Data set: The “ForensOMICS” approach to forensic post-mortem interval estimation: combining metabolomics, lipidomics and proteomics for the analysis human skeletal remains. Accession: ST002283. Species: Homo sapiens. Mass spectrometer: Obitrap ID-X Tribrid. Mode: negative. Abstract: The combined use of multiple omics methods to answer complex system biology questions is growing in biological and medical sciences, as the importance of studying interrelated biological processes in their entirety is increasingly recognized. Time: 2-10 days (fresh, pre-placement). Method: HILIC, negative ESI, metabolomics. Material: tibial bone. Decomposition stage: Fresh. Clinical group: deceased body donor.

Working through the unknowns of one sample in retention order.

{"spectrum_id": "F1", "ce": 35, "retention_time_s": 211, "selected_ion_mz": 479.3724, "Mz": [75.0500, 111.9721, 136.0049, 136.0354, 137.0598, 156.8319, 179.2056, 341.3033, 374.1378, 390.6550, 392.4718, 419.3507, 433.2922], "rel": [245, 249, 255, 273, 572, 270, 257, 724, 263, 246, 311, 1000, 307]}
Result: Best ion formula, uncertain: C29H51O5-. The spectrum may be mixed.

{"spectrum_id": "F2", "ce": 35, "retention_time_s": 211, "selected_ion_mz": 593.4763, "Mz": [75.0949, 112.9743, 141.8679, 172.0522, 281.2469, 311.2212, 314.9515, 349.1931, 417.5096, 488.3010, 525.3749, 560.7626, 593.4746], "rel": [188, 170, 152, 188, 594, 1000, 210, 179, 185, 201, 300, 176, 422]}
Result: Likely formula C36H66O6 ([M-H]-, ion C36H65O6-). Class: Fatty Acyls. This scan alone may not settle the call.
Fragment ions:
  281.2469 C18H33O2-
  311.2212 C18H31O4-
  593.4746 C36H65O6- precursor

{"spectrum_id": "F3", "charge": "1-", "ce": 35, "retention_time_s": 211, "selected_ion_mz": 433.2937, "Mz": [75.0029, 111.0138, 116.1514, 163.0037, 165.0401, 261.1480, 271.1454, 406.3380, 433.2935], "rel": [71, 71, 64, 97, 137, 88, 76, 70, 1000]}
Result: The ion is C26H41O5-. This scan alone may not settle the call.

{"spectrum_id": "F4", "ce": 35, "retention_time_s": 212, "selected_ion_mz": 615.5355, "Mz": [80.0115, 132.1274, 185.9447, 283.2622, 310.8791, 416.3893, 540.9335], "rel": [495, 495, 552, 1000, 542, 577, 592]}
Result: Best ion formula, uncertain: C40H71O4-. This scan alone may not settle the call. Much of the strong signal is not assigned to this ion.

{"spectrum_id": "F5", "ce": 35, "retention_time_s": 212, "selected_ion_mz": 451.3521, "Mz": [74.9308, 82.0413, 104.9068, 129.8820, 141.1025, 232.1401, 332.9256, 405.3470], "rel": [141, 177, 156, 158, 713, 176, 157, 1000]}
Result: Losses from the precursor: CH2O2 to 405.3470. Ranked ion formulas (unconfirmed): C26H47N2O4- (score 0.81, explains 63%). Under C26H47N2O4-: main product ions: 405.3470 C25H45N2O2-, 141.1025 C7H13N2O-. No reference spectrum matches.

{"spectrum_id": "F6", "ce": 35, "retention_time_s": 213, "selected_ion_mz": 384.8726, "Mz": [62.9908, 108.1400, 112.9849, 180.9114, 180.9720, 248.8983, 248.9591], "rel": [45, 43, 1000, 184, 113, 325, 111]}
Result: Likely inorganic or metal-containing ion. The spectrum may be mixed.

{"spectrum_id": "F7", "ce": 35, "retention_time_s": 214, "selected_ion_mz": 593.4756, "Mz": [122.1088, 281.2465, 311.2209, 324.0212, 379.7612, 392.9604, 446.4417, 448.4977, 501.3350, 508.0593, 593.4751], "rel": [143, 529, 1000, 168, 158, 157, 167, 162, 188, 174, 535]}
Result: Ranked ion formulas (unconfirmed): C36H65O6- (score 0.43, explains 59%). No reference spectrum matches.

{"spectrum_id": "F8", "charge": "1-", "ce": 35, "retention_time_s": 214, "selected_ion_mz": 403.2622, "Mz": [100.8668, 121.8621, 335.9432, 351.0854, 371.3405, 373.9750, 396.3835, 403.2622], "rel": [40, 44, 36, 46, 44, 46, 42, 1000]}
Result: The ion is C28H35O2-. This scan alone may not settle the call.

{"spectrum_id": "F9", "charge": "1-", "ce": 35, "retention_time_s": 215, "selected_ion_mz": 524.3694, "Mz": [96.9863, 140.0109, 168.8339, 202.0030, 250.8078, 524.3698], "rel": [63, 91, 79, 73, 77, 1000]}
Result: Best ion formula, uncertain: C30H51O7-. The selected precursor is its M+1 isotope peak.

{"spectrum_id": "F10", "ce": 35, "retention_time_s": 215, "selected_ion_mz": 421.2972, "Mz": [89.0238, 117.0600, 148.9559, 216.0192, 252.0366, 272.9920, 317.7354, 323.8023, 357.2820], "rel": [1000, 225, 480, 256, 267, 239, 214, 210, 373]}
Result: Losses from the precursor: CH2O2 + H2O to 357.2820. Ranked ion formulas (unconfirmed): C22H45O5S- (score 0.29, explains 54%). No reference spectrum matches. The spectrum may be mixed.

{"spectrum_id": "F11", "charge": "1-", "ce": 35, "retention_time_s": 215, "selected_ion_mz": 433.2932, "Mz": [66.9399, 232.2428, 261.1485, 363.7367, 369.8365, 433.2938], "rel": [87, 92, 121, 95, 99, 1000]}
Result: The ion is C26H41O5-. This scan alone may not settle the call.

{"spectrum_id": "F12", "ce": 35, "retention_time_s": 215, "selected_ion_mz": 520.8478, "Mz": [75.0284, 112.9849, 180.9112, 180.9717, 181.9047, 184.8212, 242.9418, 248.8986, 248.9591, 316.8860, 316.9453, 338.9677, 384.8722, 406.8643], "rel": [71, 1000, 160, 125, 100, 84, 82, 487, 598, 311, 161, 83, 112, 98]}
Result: Likely inorganic or metal-containing ion. The spectrum may be mixed.

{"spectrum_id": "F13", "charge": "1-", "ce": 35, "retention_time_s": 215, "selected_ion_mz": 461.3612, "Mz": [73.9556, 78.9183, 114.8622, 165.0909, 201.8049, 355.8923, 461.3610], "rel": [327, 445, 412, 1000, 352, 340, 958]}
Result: Best ion formula, uncertain: C29H49O4-. Another ion of the same compound would help confirm this.

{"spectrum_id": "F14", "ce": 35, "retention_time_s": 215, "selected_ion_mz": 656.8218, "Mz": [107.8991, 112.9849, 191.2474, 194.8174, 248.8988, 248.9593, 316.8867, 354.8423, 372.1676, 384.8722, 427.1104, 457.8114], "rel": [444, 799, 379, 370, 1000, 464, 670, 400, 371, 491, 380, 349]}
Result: Likely inorganic or metal-containing ion. The spectrum may be mixed.

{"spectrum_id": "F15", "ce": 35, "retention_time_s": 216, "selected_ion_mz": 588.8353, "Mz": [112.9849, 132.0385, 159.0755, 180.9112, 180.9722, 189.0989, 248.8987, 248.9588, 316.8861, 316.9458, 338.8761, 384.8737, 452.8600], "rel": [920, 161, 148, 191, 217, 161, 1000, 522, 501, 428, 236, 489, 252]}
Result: Likely inorganic or metal-containing ion. The spectrum may be mixed.

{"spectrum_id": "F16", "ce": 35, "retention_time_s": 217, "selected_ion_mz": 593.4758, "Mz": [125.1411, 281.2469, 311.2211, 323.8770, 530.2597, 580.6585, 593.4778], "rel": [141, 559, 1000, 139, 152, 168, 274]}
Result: Best ion formula, uncertain: C36H65O6-.
Fragment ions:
  281.2469 C18H33O2-
  311.2211 C18H31O4-
  593.4778 C36H65O6- precursor

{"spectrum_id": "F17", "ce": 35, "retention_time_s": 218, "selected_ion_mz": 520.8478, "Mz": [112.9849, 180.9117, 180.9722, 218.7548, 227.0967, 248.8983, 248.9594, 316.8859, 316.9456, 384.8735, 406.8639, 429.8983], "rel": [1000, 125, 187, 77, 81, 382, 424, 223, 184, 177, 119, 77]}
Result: Likely inorganic or metal-containing ion. The spectrum may be mixed.

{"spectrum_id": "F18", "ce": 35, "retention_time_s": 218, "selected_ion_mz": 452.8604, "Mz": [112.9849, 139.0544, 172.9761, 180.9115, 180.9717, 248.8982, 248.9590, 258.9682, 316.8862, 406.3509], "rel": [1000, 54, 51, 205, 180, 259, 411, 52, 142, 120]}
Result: Likely inorganic or metal-containing ion. The spectrum may be mixed.

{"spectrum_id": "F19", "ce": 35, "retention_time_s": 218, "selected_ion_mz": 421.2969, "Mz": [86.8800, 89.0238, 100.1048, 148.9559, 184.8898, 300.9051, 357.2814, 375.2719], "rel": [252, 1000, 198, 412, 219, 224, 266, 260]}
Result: Ranked ion formulas (unconfirmed): C22H45O5S- (score 0.08, explains 47%). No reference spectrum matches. The spectrum may be mixed.
